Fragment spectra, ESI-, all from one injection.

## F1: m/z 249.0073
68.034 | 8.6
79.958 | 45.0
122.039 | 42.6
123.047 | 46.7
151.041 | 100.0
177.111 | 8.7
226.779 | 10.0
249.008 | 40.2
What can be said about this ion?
C8H9O7S-; most likely C8H10O7S as [M-H]-. No structure assigned. Observed at 437 s. CE 53.
Assigned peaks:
  249.008 = C8H9O7S- (precursor)
  151.041 = C8H7O3- (loss of H2O4S)
Candidates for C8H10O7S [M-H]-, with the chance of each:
  O=S(=O)(O)Oc1cc(C(O)CO)ccc1O (in silico): 14%
  3,4-Dihydroxyphenylglycol O-sulfate, O=S(=O)(O)Oc1ccc(C(O)CO)cc1O: 10%
  not listed: 76%

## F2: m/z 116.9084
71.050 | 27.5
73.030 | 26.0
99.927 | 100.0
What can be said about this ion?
Reads as inorganic or metal-containing ion. A better scan would help confirm this. Observed at 437 s. CE 53.

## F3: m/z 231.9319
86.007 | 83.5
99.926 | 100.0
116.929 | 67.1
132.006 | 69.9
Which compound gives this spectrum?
Reads as inorganic or metal-containing ion. A better scan would help confirm this. Observed at 437 s. CE 53.

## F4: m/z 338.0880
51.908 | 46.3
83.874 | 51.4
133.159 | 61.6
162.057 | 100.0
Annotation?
Tentative composition C15H16NO8-. A better scan would help confirm this. Much of the strong signal is not assigned to this ion. Observed at 440 s. CE 53.

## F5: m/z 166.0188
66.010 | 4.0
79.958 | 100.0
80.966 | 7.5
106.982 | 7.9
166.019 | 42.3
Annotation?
Reads as inorganic or metal-containing ion. Observed at 440 s. CE 53.

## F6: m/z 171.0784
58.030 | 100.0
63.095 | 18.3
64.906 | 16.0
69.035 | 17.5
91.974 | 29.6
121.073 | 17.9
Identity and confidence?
No formula scored well. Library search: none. Observed at 440 s. CE 53.

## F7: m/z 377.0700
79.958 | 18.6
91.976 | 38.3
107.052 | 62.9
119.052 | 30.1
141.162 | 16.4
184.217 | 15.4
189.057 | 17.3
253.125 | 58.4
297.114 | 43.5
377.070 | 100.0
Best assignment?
Tentative composition C18H17O7S-. Observed at 440 s. CE 53.
Assigned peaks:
  377.070 = C18H17O7S- (precursor)
  297.114 = C18H17O4- (loss of SO3)
  253.125 = C17H17O2-
  189.057 = C11H9O3-
  119.052 = C8H7O-
  107.052 = C7H7O-
Candidates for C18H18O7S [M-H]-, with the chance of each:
  Enterolactone 3''-sulfate, O=C1OCC(Cc2cccc(OS(=O)(=O)O)c2)C1Cc1cccc(O)c1: 43%
  Enterolactone 3'-sulfate, O=C1OCC(Cc2cccc(O)c2)C1Cc1cccc(OS(=O)(=O)O)c1: 9%
  not listed: 48%

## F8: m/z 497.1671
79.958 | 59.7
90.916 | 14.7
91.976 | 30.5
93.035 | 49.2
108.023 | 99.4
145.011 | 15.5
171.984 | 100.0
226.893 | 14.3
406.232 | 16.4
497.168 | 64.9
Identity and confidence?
C24H33O7S2-; most likely C24H34O7S2 as [M-H]-. No structure assigned. Likely class: Benzene and substituted derivatives. A better scan would help confirm this. Observed at 440 s. CE 53.
Assigned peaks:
  497.168 = C24H33O7S2- (precursor)
  171.984 = C6H4O4S-•
  108.023 = C6H4O2-•
  93.035 = C6H5O-
Candidates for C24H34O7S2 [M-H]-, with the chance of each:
  4-dodecyl-2-(4-sulfophenoxy)benzenesulfonic acid, CCCCCCCCCCCCc1ccc(S(=O)(=O)O)c(Oc2ccc(S(=O)(=O)O)cc2)c1: 20%
  2-dodecyl-4-(4-sulfophenoxy)benzenesulfonic acid, CCCCCCCCCCCCc1cc(Oc2ccc(S(=O)(=O)O)cc2)ccc1S(=O)(=O)O: 6%
  2-dodecyl-6-(4-sulfophenoxy)benzenesulfonic acid, CCCCCCCCCCCCc1cccc(Oc2ccc(S(=O)(=O)O)cc2)c1S(=O)(=O)O: 6%
  2-dodecyl-3-(2-sulfophenoxy)benzenesulfonic acid, CCCCCCCCCCCCc1c(Oc2ccccc2S(=O)(=O)O)cccc1S(=O)(=O)O: 5%
  5-dodecyl-2-(4-sulfophenoxy)benzenesulfonic acid, CCCCCCCCCCCCc1ccc(Oc2ccc(S(=O)(=O)O)cc2)c(S(=O)(=O)O)c1: 3%
  not listed: 60%

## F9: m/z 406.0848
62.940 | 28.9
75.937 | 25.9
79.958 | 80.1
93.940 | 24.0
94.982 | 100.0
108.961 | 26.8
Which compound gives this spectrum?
Reads as inorganic or metal-containing ion. Observed at 440 s. CE 53.

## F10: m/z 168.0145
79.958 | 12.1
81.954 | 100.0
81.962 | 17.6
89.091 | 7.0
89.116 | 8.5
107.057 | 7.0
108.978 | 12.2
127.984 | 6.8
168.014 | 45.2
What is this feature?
Reads as inorganic or metal-containing ion. Observed at 444 s. CE 53.

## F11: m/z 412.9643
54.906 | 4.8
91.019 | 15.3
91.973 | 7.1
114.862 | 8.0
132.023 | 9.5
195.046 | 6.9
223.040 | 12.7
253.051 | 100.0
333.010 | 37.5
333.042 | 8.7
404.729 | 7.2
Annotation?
Ion formula C15H9O10S2-; adduct and structure open. Much of the strong signal is not assigned to this ion. Observed at 447 s. CE 53.

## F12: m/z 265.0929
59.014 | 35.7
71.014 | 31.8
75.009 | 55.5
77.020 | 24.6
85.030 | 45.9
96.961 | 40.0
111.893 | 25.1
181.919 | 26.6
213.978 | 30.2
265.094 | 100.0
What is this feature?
Tentative composition C10H17O8-. Observed at 447 s. CE 53.
Assigned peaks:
  265.094 = C10H17O8- (precursor)
  85.030 = C4H5O2-
  75.009 = C2H3O3-
  71.014 = C3H3O2-
  59.014 = C2H3O2-
Candidates, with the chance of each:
  2-(hydroxymethyl)-6-prop-2-enoxyoxane-3,4,5-triol, C=CCOC1OC(CO)C(O)C(O)C1O as [M+HCOO]-: 11%
  COCC1OC(OC)C(O)C(OCC(=O)O)C1O as [M-H]-: 4%
  COC1OC(COCC(=O)O)C(OC)C(O)C1O as [M-H]-: 3%
  not listed: 82%

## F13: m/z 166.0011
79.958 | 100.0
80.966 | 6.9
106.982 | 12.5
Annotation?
Reads as multiply charged ion. Another ion of the same compound would help confirm this. The spectrum may be mixed. Observed at 447 s. CE 53.

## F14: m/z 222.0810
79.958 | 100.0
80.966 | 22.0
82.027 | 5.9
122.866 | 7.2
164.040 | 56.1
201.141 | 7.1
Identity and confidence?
Reads as calcium adduct ion (CaC10H16NO2-). Observed at 447 s. CE 53.

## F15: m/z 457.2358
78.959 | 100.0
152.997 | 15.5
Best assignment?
A weak lead: LPA 20:4, C23H39O7P, [M-H]-. A better scan would help confirm this. Observed at 450 s. CE 53.
Assigned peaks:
  152.997 = C3H6O5P-
  78.959 = O3P-

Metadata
Sample origin: Rattus norvegicus
Acquired on: Thermo Q Exactive Orbitrap
This injection: treatment: vehicle (saline); material: serum; time: 3 weeks treatment; health: control (group housed); chromatography: HILIC; SeQuant ZIC-HILIC (150 x 2.1mm,5um); group: Control
Project: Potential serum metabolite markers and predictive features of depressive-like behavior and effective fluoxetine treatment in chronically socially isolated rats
